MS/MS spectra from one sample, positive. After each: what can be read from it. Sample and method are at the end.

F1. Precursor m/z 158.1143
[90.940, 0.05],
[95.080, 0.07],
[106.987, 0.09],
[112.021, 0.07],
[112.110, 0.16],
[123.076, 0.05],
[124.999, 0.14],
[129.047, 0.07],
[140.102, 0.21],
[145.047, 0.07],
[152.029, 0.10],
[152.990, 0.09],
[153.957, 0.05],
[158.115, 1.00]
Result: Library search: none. No formula scored well. Neutral losses: H2O + NH3 to 123.076. Low-mass fragments fit 112.110 C7H14N+. Retention time: 132 s.

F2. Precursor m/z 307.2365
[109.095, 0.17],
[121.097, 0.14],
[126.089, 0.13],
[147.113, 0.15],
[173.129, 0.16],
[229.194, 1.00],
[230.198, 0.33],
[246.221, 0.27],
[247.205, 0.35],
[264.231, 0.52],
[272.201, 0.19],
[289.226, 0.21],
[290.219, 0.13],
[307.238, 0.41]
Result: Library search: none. Formula candidates: C18H31N2O2+, score 0.76. If right, neutral C18H30N2O2, [M+H]+. If C18H31N2O2+: main product ions: 289.226 C18H29N2O+, 272.201 C18H26NO+, 264.231 C17H30NO+, 247.205 C17H27O+, 246.221 C17H28N+, 229.194 C17H25+, 173.129 C8H17N2O2+, 147.113 C6H15N2O2+, 121.097 C4H13N2O2+. Neutral losses: H2O to 289.226, HNCO to 264.231. Retention time: 233 s.

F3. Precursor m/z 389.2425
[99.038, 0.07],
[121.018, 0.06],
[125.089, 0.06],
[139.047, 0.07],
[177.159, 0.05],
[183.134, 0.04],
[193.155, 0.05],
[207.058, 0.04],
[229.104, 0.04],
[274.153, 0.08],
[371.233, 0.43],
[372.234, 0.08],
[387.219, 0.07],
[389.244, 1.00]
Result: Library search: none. No formula scored well. Neutral losses: H2O to 371.233. Retention time: 228 s.

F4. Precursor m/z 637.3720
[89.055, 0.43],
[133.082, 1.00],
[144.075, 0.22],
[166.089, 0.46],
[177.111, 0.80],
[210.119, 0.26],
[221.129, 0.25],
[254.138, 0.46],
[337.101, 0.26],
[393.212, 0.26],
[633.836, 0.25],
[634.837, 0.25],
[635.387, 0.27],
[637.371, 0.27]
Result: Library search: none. No formula scored well. Low-mass fragments fit 144.075 C5H10N3O2+. Retention time: 182 s.

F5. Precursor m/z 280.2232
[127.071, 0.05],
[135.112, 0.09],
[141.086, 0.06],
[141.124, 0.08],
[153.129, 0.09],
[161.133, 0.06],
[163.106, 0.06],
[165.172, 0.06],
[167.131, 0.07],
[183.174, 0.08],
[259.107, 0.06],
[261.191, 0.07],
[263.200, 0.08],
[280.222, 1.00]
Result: Composition C15H31NNaO2+; not identified further. This ion alone may not settle the call. Retention time: 253 s.

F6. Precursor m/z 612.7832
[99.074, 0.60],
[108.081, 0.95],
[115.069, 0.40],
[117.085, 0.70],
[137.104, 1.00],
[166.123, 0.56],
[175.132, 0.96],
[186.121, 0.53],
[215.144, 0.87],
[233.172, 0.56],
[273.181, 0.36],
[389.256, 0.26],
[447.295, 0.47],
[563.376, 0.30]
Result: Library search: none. No formula scored well. Low-mass fragments fit 108.081 C7H10N+. Retention time: 428 s.

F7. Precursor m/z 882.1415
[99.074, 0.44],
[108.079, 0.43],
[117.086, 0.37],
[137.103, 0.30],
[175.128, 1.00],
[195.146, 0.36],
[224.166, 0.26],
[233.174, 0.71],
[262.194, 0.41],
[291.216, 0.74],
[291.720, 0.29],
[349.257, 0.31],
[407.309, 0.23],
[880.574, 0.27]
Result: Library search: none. No formula scored well. Retention time: 403 s.

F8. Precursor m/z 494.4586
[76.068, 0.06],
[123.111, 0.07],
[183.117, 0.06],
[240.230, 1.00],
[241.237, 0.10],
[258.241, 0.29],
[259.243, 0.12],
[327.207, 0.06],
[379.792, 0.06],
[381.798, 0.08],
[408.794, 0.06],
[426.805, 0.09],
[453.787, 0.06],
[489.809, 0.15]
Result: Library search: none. Formula candidates: C31H60NO3+, score 0.49. Retention time: 406 s.

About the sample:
Organism: Homo sapiens
Instrument: maXis
Sample metadata: material: skin; clinical group: healthy
Project: DrugMetabolism
